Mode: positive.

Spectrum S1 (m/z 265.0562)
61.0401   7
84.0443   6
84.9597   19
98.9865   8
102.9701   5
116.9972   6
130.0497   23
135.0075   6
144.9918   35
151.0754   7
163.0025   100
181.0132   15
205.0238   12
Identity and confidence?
Small ions: 130.0497 C5H8NO3+, 84.0443 C4H6NO+. Elutes at 2.5 min.

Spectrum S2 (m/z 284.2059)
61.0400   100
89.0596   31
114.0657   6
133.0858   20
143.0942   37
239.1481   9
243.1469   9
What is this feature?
Tentative composition C12H30NO6+. This spectrum alone may not be enough to confirm it. Much of the strong signal is not assigned to this ion. Elutes at 2.5 min.

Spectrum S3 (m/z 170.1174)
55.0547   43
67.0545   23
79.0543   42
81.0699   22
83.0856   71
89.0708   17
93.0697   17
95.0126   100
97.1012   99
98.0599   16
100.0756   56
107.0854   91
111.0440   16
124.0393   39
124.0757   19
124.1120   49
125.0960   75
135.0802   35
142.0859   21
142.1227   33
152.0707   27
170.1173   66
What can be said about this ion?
The ion is C9H16NO2+. Elutes at 2.5 min.
Annotated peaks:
  170.1173 C9H16NO2+ precursor
  142.1227 C8H16NO+ loss of CO
  142.0859 C7H12NO2+ loss of C2H4
  135.0802 C9H11O+ loss of H2O + NH3
  125.0960 C8H13O+ loss of CH3NO
  124.1120 C8H14N+ loss of CH2O2
  124.0757 C7H10NO+ loss of C2H6O
  111.0440 C6H7O2+ loss of C3H9N
  107.0854 C8H11+ loss of CH5NO2
  100.0756 C5H10NO+ loss of C4H6O
  98.0599 C5H8NO+ loss of C4H8O
  97.1012 C7H13+ loss of C2H3NO2
  93.0697 C7H9+ loss of C2H7NO2
  83.0856 C6H11+ loss of C3H5NO2
  81.0699 C6H9+ loss of C3H7NO2
  79.0543 C6H7+ loss of C3H9NO2
  67.0545 C5H7+
  55.0547 C4H7+

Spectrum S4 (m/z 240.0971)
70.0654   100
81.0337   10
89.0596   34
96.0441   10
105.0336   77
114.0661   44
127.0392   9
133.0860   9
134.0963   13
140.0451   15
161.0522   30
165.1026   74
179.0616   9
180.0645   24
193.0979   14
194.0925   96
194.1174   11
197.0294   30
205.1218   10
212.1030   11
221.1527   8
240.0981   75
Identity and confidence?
Tentative composition C10H14N3O4+. Elutes at 2.5 min.
Annotated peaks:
  240.0981 C10H14N3O4+ precursor
  212.1030 C9H14N3O3+ loss of CO
  194.0925 C9H12N3O2+ loss of CH2O2
  180.0645 C9H10NO3+ loss of CH4N2O
  165.1026 C9H13N2O+ loss of CHNO3
  140.0451 C5H6N3O2+
  134.0963 C9H12N+
  127.0392 C6H7O3+
  114.0661 C4H8N3O+
  105.0336 C7H5O+
  96.0441 C5H6NO+
  89.0596 C4H9O2+
  81.0337 C5H5O+
  70.0654 C4H8N+

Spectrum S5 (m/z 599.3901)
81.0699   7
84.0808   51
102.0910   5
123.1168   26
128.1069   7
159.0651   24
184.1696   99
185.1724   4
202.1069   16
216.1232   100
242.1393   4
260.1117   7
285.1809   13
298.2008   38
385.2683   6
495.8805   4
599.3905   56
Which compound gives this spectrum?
Tentative composition C31H55N2O9+. Elutes at 2.5 min.
Annotated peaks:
  599.3905 C31H55N2O9+ precursor
  385.2683 C20H37N2O5+
  298.2008 C16H28NO4+
  285.1809 C14H25N2O4+
  260.1117 C11H18NO6+
  242.1393 C12H20NO4+
  216.1232 C10H18NO4+
  202.1069 C9H16NO4+
  184.1696 C11H22NO+
  159.0651 C7H11O4+
  128.1069 C7H14NO+
  123.1168 C9H15+
  102.0910 C5H12NO+
  84.0808 C5H10N+
  81.0699 C6H9+

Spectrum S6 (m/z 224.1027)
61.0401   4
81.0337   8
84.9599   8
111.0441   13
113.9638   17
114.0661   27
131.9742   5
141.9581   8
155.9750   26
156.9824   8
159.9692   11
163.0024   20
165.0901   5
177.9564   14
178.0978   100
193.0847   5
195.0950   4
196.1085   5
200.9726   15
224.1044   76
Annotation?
Neutral losses: CH2O2 to 178.0978. Formula candidates: C10H14N3O3+, score 0.76. If right, neutral C10H13N3O3, [M+H]+. If C10H14N3O3+: fragment formulas: 196.1085 C9H14N3O2+, 178.0978 C9H12N3O+, 114.0661 C4H8N3O+, 111.0441 C6H7O2+, 81.0337 C5H5O+. Elutes at 2.6 min.

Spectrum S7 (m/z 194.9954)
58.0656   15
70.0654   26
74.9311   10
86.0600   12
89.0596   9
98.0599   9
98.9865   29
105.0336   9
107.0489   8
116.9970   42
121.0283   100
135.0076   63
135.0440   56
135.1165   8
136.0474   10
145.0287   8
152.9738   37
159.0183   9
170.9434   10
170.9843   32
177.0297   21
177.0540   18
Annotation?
Likely calcium adduct ion: CaC2H8N4O2Cl+. Elutes at 2.7 min.

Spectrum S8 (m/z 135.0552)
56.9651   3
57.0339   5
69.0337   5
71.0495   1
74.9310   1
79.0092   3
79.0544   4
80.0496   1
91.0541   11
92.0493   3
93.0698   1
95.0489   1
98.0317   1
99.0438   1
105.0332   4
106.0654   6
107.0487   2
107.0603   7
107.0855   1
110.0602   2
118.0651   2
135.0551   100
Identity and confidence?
The ion is C7H7N2O+. Elutes at 2.7 min.

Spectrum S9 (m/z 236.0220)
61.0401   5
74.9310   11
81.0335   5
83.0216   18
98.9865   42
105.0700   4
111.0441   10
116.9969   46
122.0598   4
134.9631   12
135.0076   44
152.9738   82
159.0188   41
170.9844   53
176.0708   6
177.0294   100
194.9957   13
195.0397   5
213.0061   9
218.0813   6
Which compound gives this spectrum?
Likely calcium adduct ion: CaC7H8N4O3+. Elutes at 2.7 min.

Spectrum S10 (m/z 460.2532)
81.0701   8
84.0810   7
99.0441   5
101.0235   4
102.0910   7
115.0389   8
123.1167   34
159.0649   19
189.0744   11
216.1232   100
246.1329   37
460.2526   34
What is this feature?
C22H38NO9+; most likely C22H37NO9 as [M+H]+. No structure assigned. Elutes at 2.7 min.
Possible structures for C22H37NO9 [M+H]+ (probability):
  COC(=O)CCC(=O)OC1CC(C)(C)N(CCOC(=O)CCC(=O)OCCO)C(C)(C)C1 (in silico), p=0.20
  other, p=0.80
Annotated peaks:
  460.2526 C22H38NO9+ precursor
  246.1329 C11H20NO5+
  216.1232 C10H18NO4+
  159.0649 C7H11O4+
  123.1167 C9H15+
  115.0389 C5H7O3+
  102.0910 C5H12NO+
  101.0235 C4H5O3+
  99.0441 C5H7O2+
  84.0810 C5H10N+
  81.0701 C6H9+

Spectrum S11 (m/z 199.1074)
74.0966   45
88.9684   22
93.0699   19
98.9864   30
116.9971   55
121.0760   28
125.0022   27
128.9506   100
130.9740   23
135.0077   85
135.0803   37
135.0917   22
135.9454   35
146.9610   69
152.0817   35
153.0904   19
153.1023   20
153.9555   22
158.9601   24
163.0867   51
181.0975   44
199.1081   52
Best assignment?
The ion is C9H15N2O3+. Another ion of the same compound would help confirm this. Much of the strong signal is not assigned to this ion. Elutes at 2.7 min.

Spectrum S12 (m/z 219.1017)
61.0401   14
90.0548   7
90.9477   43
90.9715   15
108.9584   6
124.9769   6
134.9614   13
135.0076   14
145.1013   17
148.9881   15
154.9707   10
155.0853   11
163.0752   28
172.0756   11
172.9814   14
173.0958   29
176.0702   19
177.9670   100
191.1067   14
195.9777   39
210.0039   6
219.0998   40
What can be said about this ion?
Tentative composition C13H15O3+. Much of the strong signal is not assigned to this ion. Elutes at 2.8 min.

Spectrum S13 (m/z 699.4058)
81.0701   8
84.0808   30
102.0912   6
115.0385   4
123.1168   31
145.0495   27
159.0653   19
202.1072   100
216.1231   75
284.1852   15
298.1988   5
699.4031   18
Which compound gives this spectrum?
Small ions: 159.0653 C7H11O4+, 145.0495 C6H9O4+, 123.1168 C9H15+, 102.0912 C5H12NO+, 84.0808 C5H10N+, 81.0701 C6H9+. Often a marker: 84.0808 (lysine or pipecolate immonium); isomers are possible. Elutes at 2.9 min.

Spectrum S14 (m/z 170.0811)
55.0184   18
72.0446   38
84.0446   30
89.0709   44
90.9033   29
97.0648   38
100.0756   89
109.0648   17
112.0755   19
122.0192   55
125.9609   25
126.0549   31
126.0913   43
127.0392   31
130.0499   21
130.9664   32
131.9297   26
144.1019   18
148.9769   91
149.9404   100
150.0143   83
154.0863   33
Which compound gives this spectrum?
The ion is C8H12NO3+. A better scan would help confirm this. Much of the strong signal is not assigned to this ion. Elutes at 3.0 min.

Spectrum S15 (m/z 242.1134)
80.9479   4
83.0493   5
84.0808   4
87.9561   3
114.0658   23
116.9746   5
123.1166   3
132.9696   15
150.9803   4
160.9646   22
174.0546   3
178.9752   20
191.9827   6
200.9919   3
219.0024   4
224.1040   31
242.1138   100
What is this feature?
Neutral losses: H2O to 224.1040. Small ions: 123.1166 C9H15+, 114.0658 C4H8N3O+, 84.0808 C5H10N+, 83.0493 C5H7O+. Elutes at 3.0 min.

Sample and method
MS platform: Q Exactive
Method: C18 RP-UHPLC positive mode, Q Exactive
Run type: blank
Data set: SEED Grants - - Urine
Repository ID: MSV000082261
